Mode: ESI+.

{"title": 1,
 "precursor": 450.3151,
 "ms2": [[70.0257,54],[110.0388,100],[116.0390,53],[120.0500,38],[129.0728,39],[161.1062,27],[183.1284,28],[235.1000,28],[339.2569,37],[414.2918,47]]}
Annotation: Precursor loses 2 H2O to 414.2918. Formula: undetermined. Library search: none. Observed at 4.2 min.

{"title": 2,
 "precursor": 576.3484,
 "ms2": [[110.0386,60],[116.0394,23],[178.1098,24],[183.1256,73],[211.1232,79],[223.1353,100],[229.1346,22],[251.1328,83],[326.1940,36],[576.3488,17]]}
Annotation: Formula: undetermined. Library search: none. Observed at 4.3 min.

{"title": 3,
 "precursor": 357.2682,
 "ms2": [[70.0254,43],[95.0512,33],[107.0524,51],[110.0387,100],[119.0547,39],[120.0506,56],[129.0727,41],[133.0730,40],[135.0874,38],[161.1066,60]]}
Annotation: Formula: undetermined. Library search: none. Observed at 4.3 min.

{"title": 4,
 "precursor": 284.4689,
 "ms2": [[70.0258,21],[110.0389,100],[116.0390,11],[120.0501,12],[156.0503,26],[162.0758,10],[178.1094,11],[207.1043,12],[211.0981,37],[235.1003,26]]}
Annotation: Formula: undetermined. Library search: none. Observed at 4.3 min.

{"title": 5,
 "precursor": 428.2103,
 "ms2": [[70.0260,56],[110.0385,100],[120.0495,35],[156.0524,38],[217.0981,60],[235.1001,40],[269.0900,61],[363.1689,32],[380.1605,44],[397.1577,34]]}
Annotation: Formula: undetermined. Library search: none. Observed at 4.3 min.

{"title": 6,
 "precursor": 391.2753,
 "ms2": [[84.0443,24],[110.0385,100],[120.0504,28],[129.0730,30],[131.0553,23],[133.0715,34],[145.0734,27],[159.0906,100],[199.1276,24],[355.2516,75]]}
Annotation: Low-mass fragments fit 84.0443 C4H6NO+. Formula: undetermined. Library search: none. Observed at 4.4 min.

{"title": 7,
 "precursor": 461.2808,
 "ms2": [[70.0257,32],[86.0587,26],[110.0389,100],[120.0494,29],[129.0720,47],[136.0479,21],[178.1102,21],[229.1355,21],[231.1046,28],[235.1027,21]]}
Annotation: Formula: undetermined. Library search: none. Observed at 4.4 min.

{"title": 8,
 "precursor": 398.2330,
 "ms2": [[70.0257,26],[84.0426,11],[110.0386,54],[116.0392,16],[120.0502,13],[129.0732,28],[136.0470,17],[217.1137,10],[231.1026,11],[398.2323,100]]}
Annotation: Best ion formula, uncertain: C24H32NO4+. This scan alone may not settle the call. Observed at 4.5 min.

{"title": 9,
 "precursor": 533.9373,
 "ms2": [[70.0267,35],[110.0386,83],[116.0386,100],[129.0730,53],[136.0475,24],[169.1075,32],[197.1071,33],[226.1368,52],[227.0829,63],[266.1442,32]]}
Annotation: Low-mass fragments fit 169.1075 C7H13N4O+. Formula: undetermined. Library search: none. Observed at 4.6 min.

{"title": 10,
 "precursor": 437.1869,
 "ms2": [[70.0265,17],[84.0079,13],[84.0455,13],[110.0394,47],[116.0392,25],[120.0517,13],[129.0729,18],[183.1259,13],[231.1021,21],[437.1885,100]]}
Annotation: Low-mass fragments fit 84.0079 C3H2NO2+. Formula: undetermined. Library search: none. Observed at 4.6 min.

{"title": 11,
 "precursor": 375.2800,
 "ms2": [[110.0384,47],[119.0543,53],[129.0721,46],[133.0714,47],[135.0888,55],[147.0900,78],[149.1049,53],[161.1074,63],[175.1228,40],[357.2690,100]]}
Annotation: Precursor loses H2O to 357.2690. Low-mass fragments fit 161.1074 C10H13N2+. Formula: undetermined. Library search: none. Observed at 4.6 min.

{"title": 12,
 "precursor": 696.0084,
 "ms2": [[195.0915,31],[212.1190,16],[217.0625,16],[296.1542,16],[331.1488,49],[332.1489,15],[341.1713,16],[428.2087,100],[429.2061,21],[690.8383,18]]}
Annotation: Formula: undetermined. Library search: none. Observed at 5.0 min.

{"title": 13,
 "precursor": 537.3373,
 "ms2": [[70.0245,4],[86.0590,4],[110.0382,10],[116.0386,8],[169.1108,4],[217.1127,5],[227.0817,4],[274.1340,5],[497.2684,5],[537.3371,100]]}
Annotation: Formula: undetermined. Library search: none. Observed at 5.1 min.

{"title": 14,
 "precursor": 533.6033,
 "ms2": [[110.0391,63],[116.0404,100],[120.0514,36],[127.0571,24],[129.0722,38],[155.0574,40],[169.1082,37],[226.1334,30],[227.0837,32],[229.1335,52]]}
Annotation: Low-mass fragments fit 169.1082 C7H13N4O+. Formula: undetermined. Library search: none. Observed at 5.2 min.

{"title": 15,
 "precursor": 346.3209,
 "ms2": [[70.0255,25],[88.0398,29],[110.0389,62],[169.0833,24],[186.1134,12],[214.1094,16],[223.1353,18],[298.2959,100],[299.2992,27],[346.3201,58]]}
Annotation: Low-mass fragments fit 88.0398 C3H6NO2+. Formula: undetermined. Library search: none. Observed at 5.2 min.

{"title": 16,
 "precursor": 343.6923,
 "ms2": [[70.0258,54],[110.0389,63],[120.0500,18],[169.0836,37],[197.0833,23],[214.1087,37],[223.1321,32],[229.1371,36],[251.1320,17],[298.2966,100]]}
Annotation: Formula: undetermined. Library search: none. Observed at 5.2 min.

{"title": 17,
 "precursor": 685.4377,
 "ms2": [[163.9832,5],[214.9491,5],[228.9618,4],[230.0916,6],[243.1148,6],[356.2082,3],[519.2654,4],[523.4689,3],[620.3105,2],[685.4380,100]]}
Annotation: Ion formula C42H63NaO4P+; adduct and structure open. This ion alone may not settle the call. Observed at 6.4 min.

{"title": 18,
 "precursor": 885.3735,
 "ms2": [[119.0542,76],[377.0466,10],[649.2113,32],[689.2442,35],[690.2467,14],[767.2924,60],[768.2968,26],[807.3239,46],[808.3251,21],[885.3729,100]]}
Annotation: Best ion formula, uncertain: C42H61O20+. This ion alone may not settle the call. Observed at 6.6 min.

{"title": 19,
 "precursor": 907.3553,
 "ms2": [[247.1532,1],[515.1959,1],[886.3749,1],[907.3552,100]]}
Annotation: Best ion formula, uncertain: C42H60NaO20+. This scan alone may not settle the call. Estimated probability 0.69. Observed at 6.6 min.
Annotated peaks: m/z 247.1532 C12H23O5+ | m/z 907.3552 precursor

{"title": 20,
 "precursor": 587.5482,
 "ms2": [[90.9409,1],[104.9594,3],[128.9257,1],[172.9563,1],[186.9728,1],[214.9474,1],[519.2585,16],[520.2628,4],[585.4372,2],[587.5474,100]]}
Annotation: Reads as inorganic or metal-containing ion. This scan alone may not settle the call. Estimated probability 0.78. Observed at 7.0 min.

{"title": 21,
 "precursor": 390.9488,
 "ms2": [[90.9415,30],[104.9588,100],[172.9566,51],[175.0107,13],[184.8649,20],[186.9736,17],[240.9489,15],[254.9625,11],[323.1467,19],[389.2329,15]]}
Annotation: Reads as inorganic or metal-containing ion. Estimated probability 0.80. Observed at 7.4 min.

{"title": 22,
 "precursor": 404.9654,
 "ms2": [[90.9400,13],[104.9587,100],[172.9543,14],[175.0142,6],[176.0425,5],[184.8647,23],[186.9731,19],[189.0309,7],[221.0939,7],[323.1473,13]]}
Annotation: Reads as inorganic or metal-containing ion. Estimated probability 0.80. Observed at 7.7 min.

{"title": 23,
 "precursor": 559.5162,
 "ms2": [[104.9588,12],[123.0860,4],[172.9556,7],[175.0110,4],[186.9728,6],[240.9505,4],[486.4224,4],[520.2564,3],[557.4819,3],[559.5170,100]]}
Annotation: Reads as inorganic or metal-containing ion. This scan alone may not settle the call. Estimated probability 0.78. Observed at 7.8 min.

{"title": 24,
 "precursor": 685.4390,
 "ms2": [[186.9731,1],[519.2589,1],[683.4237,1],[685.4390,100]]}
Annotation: Best ion formula, uncertain: C42H63NaO4P+. This ion alone may not settle the call. Observed at 8.1 min.

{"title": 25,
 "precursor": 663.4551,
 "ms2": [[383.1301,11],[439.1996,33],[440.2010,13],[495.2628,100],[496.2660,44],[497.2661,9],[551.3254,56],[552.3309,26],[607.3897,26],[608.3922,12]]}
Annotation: Best ion formula, uncertain: C42H64O4P+. The call may need more than this one scan. Observed at 8.4 min.

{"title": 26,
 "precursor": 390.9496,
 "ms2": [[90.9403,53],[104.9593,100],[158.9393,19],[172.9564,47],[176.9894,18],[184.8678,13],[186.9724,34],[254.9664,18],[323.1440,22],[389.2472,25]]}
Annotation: Reads as inorganic or metal-containing ion. Estimated probability 0.80. Observed at 9.1 min.

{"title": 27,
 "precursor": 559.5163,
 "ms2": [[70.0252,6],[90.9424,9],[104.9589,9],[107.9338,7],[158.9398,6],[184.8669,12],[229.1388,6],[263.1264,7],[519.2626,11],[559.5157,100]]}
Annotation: Reads as inorganic or metal-containing ion. This scan alone may not settle the call. Estimated probability 0.78. Observed at 9.2 min.

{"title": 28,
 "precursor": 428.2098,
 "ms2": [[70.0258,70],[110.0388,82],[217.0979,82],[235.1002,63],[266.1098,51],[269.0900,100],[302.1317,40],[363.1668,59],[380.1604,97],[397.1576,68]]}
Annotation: Probably not a sample metabolite as such: calcium adduct ion, CaC17H39NO6Cl+. Estimated probability 0.59. Observed at 9.4 min.

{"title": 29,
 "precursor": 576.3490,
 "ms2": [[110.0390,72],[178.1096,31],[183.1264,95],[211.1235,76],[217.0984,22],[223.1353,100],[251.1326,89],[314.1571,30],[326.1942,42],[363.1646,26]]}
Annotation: Formula: undetermined. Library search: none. Observed at 9.4 min.

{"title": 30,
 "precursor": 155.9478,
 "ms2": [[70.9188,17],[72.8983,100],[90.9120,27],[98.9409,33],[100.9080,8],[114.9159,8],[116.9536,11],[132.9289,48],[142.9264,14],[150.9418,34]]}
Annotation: Reads as inorganic or metal-containing ion. Estimated probability 0.80. Observed at 9.6 min.

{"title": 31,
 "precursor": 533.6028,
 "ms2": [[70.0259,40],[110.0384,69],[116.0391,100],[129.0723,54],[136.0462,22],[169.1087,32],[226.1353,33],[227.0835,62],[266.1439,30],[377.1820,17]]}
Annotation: Formula: undetermined. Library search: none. Observed at 9.7 min.

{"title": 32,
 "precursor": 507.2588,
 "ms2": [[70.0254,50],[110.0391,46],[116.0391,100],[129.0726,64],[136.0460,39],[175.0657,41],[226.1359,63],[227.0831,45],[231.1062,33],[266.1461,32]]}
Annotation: Formula: undetermined. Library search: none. Observed at 9.7 min.

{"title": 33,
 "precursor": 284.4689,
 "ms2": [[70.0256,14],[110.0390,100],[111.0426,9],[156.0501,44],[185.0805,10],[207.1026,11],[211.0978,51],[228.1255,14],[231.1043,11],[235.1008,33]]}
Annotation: Formula: undetermined. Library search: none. Observed at 9.7 min.

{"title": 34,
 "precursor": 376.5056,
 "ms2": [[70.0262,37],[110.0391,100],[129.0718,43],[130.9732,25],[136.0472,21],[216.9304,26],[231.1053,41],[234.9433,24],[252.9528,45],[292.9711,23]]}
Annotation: Reads as inorganic or metal-containing ion. This scan alone may not settle the call. Estimated probability 0.78. Observed at 9.7 min.

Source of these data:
Organism or sample type: Paenibacillus
Mass spectrometer: impact HD
Medium: BHI
Treatment: coffee extract
Time: 48 h
Material: bacterial culture extract
Data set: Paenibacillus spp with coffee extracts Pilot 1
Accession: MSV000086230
